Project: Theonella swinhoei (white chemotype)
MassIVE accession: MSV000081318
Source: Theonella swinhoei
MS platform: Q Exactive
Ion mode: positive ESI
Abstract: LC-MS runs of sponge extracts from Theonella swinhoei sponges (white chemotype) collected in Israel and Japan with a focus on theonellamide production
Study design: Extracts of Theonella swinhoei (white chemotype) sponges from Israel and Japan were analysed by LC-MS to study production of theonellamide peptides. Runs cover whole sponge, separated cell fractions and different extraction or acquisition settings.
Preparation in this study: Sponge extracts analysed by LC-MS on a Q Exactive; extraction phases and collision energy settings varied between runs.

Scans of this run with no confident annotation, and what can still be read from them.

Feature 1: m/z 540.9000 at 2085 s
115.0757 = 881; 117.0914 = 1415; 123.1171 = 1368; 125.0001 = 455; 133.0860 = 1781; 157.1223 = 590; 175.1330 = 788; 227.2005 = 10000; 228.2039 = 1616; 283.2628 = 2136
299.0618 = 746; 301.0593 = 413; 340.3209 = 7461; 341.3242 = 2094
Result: Fragments with one fitting formula: 123.1171 C9H15+, 117.0914 C6H13O2+, 115.0757 C6H11O2+.

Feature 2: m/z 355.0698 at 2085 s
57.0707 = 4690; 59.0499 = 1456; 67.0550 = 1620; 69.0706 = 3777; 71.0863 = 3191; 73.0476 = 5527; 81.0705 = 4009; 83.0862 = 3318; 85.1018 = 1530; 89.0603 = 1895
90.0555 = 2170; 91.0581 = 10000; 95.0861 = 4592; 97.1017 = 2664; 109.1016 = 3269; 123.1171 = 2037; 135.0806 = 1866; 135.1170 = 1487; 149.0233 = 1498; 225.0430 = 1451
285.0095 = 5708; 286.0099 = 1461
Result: Fragments with one fitting formula: 135.1170 C10H15+, 123.1171 C9H15+, 109.1016 C8H13+, 97.1017 C7H13+, 95.0861 C7H11+, 90.0555 C3H8NO2+, 89.0603 C4H9O2+, 85.1018 C6H13+, 83.0862 C6H11+, 81.0705 C6H9+, 71.0863 C5H11+, 69.0706 C5H9+, 67.0550 C5H7+, 59.0499 C3H7O+, 57.0707 C4H9+.

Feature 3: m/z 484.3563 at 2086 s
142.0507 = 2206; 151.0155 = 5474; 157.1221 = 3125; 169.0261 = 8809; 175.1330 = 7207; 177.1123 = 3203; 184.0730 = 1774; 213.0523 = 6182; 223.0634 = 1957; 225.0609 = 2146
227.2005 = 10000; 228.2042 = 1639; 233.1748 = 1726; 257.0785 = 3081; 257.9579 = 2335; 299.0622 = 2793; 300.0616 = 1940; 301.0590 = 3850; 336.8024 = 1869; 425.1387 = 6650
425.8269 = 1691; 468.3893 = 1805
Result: Fragments with one fitting formula: 142.0507 C6H8NO3+.

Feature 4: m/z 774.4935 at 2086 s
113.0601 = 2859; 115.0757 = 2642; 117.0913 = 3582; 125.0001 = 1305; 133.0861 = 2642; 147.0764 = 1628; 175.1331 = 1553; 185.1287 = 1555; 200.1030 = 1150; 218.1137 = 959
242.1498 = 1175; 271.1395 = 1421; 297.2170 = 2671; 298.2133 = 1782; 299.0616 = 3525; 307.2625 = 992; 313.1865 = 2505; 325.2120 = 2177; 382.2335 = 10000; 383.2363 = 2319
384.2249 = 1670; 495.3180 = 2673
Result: Fragments with one fitting formula: 117.0913 C6H13O2+, 115.0757 C6H11O2+, 113.0601 C6H9O2+.

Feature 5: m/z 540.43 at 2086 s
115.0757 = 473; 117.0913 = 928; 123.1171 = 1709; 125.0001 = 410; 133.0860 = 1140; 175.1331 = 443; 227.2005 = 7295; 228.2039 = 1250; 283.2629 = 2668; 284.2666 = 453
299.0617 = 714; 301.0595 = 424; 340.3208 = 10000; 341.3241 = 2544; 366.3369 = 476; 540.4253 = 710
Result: Fragments with one fitting formula: 123.1171 C9H15+, 117.0913 C6H13O2+.

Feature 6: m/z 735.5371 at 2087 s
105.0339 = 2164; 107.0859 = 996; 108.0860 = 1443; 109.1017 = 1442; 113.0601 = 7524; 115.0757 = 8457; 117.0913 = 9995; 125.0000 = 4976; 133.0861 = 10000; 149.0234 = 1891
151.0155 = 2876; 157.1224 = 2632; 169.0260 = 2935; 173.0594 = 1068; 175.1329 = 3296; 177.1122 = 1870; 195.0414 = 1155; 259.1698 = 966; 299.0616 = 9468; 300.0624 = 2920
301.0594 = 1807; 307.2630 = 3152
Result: Fragments with one fitting formula: 117.0913 C6H13O2+, 115.0757 C6H11O2+, 113.0601 C6H9O2+, 109.1017 C8H13+, 107.0859 C8H11+.

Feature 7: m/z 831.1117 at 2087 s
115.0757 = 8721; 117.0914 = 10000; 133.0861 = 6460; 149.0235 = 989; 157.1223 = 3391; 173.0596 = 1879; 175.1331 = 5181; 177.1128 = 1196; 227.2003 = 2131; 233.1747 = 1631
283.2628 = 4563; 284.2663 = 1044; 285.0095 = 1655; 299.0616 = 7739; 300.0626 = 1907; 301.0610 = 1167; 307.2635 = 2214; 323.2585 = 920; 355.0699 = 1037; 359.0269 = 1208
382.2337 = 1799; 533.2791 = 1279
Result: Fragments with one fitting formula: 117.0914 C6H13O2+, 115.0757 C6H11O2+.

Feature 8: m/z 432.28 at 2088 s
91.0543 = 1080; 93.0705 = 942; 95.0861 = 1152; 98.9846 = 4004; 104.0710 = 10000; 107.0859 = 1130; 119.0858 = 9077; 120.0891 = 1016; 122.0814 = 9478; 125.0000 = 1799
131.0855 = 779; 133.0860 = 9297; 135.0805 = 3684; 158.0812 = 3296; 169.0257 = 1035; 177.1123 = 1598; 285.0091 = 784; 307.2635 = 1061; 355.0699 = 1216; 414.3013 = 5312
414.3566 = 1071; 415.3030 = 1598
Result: Fragments with one fitting formula: 169.0257 C6H5N2O4+, 122.0814 C4H12NO3+, 119.0858 C9H11+, 107.0859 C8H11+, 104.0710 C4H10NO2+, 95.0861 C7H11+, 93.0705 C7H9+, 91.0543 C7H7+.

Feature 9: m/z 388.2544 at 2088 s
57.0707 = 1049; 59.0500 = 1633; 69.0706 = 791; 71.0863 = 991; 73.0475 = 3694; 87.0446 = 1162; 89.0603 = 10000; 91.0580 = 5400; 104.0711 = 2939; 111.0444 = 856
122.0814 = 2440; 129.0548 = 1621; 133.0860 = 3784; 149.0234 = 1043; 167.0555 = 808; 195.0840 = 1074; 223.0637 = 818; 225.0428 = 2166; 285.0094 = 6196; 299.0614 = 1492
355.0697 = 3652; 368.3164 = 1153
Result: Fragments with one fitting formula: 122.0814 C4H12NO3+, 111.0444 C6H7O2+, 104.0711 C4H10NO2+, 89.0603 C4H9O2+, 87.0446 C4H7O2+, 71.0863 C5H11+, 69.0706 C5H9+, 59.0500 C3H7O+, 57.0707 C4H9+.

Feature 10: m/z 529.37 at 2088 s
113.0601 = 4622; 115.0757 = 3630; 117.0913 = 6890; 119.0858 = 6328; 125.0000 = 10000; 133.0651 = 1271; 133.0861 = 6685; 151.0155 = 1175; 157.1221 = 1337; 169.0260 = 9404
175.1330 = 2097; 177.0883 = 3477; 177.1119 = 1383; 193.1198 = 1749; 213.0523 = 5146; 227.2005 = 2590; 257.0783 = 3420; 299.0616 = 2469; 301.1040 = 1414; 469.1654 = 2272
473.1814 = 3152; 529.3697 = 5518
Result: Fragments with one fitting formula: 119.0858 C9H11+, 117.0913 C6H13O2+, 115.0757 C6H11O2+, 113.0601 C6H9O2+.

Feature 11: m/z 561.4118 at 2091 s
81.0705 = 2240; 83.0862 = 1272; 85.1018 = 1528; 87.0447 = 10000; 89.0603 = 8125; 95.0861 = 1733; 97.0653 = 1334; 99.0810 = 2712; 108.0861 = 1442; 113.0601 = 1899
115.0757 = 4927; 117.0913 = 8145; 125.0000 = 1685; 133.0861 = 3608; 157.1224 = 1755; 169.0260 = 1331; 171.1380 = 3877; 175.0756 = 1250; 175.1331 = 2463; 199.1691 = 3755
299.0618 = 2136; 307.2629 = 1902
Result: Fragments with one fitting formula: 117.0913 C6H13O2+, 115.0757 C6H11O2+, 113.0601 C6H9O2+, 99.0810 C6H11O+, 97.0653 C6H9O+, 95.0861 C7H11+, 89.0603 C4H9O2+, 87.0447 C4H7O2+, 85.1018 C6H13+, 83.0862 C6H11+, 81.0705 C6H9+.

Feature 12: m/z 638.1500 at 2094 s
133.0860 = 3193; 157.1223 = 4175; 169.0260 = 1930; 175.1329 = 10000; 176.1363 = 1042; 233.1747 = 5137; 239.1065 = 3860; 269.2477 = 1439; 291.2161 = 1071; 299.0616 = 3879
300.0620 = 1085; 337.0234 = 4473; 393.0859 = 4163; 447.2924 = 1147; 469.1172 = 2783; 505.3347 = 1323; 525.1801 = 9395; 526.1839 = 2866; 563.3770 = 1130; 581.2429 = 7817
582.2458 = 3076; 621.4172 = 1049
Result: Unknown.

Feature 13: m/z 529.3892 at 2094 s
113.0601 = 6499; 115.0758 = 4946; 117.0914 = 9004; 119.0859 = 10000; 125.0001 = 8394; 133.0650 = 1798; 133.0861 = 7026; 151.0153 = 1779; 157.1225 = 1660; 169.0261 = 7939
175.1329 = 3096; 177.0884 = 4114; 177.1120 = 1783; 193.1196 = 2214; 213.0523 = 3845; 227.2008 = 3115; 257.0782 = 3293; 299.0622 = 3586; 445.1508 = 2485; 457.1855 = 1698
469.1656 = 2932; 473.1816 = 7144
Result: Fragments with one fitting formula: 119.0859 C9H11+, 117.0914 C6H13O2+, 115.0758 C6H11O2+, 113.0601 C6H9O2+.

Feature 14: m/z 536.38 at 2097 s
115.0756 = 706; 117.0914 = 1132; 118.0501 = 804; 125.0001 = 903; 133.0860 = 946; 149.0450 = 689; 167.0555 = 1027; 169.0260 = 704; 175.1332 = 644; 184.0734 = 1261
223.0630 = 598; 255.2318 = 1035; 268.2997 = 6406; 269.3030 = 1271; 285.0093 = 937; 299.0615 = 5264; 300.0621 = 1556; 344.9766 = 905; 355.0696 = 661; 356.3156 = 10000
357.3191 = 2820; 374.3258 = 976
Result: Fragments with one fitting formula: 118.0501 C4H8NO3+, 117.0914 C6H13O2+, 115.0756 C6H11O2+.

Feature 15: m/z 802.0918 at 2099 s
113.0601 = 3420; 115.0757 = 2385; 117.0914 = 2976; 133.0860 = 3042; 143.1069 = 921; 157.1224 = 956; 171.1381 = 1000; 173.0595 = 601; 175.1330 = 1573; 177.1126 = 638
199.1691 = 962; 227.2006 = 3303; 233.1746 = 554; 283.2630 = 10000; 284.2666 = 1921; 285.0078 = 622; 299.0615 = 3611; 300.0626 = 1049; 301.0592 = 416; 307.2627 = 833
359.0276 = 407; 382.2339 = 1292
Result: Fragments with one fitting formula: 117.0914 C6H13O2+, 115.0757 C6H11O2+, 113.0601 C6H9O2+.

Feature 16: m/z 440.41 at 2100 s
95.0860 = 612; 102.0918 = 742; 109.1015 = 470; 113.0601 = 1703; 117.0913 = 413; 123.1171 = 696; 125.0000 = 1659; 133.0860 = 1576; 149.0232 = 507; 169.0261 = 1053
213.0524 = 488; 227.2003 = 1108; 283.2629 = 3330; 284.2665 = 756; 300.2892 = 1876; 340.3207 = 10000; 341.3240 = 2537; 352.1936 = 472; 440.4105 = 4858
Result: Fragments with one fitting formula: 123.1171 C9H15+, 113.0601 C6H9O2+, 102.0918 C5H12NO+, 95.0860 C7H11+.

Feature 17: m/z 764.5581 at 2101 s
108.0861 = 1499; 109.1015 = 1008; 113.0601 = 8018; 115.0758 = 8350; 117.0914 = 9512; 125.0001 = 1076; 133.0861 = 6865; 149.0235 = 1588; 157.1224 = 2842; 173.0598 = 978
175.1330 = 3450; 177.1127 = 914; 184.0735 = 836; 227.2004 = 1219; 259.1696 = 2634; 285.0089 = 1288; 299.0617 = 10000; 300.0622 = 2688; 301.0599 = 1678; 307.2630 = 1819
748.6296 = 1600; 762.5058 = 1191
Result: Fragments with one fitting formula: 117.0914 C6H13O2+, 115.0758 C6H11O2+, 113.0601 C6H9O2+, 109.1015 C8H13+.

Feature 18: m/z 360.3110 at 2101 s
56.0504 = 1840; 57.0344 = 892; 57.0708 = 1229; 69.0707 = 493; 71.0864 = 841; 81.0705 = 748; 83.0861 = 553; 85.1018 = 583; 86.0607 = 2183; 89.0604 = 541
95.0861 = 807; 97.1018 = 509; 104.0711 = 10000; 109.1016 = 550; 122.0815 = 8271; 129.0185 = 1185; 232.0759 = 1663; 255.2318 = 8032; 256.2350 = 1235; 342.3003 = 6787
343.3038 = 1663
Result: Fragments with one fitting formula: 122.0815 C4H12NO3+, 109.1016 C8H13+, 104.0711 C4H10NO2+, 97.1018 C7H13+, 95.0861 C7H11+, 89.0604 C4H9O2+, 86.0607 C4H8NO+, 85.1018 C6H13+, 83.0861 C6H11+, 81.0705 C6H9+, 71.0864 C5H11+, 57.0708 C4H9+.

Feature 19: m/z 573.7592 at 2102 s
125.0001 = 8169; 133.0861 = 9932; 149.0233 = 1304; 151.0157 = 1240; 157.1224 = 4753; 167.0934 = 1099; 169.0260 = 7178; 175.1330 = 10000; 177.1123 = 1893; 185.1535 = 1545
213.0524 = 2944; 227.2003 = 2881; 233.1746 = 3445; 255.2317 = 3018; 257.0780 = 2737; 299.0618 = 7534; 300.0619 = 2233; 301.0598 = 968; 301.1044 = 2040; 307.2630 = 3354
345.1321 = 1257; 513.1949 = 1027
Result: Fragments with one fitting formula: 167.0934 C7H11N4O+.

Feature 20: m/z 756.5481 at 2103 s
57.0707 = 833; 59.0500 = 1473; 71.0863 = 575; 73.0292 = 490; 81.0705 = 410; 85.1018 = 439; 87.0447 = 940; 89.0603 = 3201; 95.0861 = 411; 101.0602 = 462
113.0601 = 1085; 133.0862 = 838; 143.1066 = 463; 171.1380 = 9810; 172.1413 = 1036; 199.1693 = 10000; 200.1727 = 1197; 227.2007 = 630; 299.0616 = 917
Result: Fragments with one fitting formula: 113.0601 C6H9O2+, 89.0603 C4H9O2+, 87.0447 C4H7O2+, 71.0863 C5H11+, 59.0500 C3H7O+, 57.0707 C4H9+.

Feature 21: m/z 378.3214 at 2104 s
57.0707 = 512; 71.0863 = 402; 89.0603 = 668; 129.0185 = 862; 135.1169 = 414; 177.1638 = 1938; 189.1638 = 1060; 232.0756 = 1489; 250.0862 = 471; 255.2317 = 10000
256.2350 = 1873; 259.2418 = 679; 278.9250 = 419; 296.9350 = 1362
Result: Fragments with one fitting formula: 89.0603 C4H9O2+, 57.0707 C4H9+.

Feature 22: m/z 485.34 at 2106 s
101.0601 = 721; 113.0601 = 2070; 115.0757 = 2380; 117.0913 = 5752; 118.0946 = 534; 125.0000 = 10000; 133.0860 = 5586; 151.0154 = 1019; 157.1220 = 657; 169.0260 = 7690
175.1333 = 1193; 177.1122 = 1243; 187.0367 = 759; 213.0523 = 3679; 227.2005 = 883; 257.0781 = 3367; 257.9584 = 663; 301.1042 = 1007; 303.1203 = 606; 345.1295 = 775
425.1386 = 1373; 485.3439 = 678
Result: Fragments with one fitting formula: 117.0913 C6H13O2+, 115.0757 C6H11O2+, 113.0601 C6H9O2+, 101.0601 C5H9O2+.
